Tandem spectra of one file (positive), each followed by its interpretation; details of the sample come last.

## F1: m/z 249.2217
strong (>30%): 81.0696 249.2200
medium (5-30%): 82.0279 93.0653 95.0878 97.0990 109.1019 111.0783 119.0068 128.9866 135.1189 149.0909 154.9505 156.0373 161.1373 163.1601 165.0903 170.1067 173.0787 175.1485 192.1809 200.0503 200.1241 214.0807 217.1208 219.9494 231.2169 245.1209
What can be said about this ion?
The ion is C17H29O+. Observed at 305 s.

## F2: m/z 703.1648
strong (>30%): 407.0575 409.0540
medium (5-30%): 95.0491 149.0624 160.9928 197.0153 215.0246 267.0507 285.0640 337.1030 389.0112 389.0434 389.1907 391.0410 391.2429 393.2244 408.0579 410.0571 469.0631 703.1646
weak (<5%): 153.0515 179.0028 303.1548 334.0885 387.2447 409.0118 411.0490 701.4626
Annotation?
Formula candidates: C28H35N2O17S+ 0.59. If C28H35N2O17S+: assigned ions: 411.0490 C16H15N2O9S+, 409.0540 C13H17N2O11S+, 407.0575 C13H15N2O13+, 391.0410 C16H11N2O10+, 389.0434 C17H13N2O7S+, 389.0112 C12H9N2O13+, 334.0885 C20H16NO2S+, 303.1548 C13H23N2O6+, 285.0640 C9H17O8S+, 267.0507 C12H11O7+, 160.9928 CH5O9+, 149.0624 C6H13O2S+, 95.0491 C6H7O+. Observed at 323 s.

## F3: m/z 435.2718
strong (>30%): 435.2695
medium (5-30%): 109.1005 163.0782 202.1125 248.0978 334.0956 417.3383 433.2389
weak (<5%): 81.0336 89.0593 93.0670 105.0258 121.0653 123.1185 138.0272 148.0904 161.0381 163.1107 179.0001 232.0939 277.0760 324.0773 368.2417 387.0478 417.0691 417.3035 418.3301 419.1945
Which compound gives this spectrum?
Small ions: 121.0653 C8H9O+, 109.1005 C8H13+, 89.0593 C4H9O2+, 81.0336 C5H5O+. Observed at 323 s.

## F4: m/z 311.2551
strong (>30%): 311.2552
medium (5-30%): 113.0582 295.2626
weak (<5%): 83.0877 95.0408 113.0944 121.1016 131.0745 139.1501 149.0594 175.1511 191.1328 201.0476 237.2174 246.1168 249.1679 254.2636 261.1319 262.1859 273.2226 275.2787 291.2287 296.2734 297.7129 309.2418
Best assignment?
The ion is C17H36NaO3+. This ion alone may not settle the call. Observed at 406 s.

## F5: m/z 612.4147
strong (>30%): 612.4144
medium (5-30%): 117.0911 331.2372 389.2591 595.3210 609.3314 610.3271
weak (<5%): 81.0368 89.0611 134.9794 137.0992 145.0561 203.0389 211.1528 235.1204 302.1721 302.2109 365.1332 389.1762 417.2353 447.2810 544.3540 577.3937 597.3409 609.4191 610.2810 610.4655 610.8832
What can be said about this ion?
Mass differences fit C5H8 to 544.3540. Small ions: 117.0911 C6H13O2+. Observed at 447 s.

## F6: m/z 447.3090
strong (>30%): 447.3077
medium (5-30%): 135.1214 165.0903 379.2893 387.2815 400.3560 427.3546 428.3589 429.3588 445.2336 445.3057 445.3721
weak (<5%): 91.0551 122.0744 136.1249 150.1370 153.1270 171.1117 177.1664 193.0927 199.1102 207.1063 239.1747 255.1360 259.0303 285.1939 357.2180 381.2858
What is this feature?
Ion formula probably C25H44NaO5+. This scan alone may not settle the call. Observed at 458 s.

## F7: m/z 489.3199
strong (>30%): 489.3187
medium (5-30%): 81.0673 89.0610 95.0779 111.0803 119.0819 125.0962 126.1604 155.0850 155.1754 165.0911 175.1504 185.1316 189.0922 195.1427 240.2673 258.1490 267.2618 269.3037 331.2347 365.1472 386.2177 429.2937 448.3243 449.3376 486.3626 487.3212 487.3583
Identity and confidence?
Small ions: 155.0850 C12H11+, 125.0962 C8H13O+. Observed at 488 s.

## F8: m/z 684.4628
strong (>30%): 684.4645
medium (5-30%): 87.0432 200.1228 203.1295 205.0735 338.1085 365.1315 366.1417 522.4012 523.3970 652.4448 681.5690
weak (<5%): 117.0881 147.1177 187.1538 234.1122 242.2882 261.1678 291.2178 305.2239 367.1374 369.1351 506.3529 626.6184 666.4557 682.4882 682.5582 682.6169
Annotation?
Small ions: 87.0432 C4H7O2+. Observed at 510 s.

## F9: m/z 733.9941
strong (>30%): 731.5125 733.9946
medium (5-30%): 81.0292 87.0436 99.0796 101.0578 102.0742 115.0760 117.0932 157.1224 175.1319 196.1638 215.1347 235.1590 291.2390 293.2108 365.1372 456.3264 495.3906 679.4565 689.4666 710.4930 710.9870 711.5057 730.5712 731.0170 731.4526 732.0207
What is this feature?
Small ions: 157.1224 C9H17O2+, 115.0760 C6H11O2+, 87.0436 C4H7O2+. Observed at 548 s.

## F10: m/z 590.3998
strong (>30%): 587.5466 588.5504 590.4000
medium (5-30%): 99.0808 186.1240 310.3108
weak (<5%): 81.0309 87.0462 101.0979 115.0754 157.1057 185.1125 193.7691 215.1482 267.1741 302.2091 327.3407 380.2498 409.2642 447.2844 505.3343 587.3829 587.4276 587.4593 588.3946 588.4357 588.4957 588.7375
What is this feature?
Small ions: 115.0754 C6H11O2+, 99.0808 C6H11O+. Observed at 550 s.

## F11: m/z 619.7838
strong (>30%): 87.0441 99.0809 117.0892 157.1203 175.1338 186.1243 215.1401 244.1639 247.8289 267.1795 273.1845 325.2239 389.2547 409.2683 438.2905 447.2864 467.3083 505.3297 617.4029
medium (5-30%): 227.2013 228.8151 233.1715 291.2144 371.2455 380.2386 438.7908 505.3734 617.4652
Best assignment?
Small ions: 99.0809 C6H11O+, 87.0441 C4H7O2+. Observed at 577 s.

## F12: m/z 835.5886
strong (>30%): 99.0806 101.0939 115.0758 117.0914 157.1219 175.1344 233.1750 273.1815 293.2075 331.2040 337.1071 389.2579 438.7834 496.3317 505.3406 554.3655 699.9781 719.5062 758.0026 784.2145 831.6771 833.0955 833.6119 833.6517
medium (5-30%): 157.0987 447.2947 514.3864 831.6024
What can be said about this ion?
Small ions: 117.0914 C6H13O2+, 115.0758 C6H11O2+, 99.0806 C6H11O+. Observed at 577 s.

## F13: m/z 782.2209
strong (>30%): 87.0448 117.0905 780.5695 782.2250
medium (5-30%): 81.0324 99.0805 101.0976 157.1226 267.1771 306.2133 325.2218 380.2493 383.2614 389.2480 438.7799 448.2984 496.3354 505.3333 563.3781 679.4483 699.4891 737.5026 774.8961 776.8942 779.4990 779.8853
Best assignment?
Small ions: 157.1226 C9H17O2+, 99.0805 C6H11O+, 87.0448 C4H7O2+. Observed at 587 s.

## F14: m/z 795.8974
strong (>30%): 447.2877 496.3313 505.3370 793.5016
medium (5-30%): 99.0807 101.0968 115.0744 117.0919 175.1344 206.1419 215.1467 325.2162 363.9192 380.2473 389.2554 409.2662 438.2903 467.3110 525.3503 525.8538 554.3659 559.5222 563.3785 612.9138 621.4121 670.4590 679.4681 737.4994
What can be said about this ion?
Small ions: 101.0968 C6H13O+, 99.0807 C6H11O+. Observed at 636 s.

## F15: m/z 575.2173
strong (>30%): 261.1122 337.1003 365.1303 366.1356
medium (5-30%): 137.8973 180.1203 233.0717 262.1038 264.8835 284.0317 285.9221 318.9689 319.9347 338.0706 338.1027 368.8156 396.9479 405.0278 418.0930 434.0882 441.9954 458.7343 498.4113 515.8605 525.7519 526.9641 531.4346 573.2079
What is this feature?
Formula candidates: C35H31N2O6+ 0.11. Observed at 765 s.

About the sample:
Organism: Homo sapiens
Mass spectrometer: maXis
Preparation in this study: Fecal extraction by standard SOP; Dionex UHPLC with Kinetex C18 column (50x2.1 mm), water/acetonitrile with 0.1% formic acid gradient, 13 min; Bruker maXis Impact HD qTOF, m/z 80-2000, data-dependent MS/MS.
Run details: material: feces
Data set: Danone fermentation study
Tags: fecal, fermentation, fermented foods
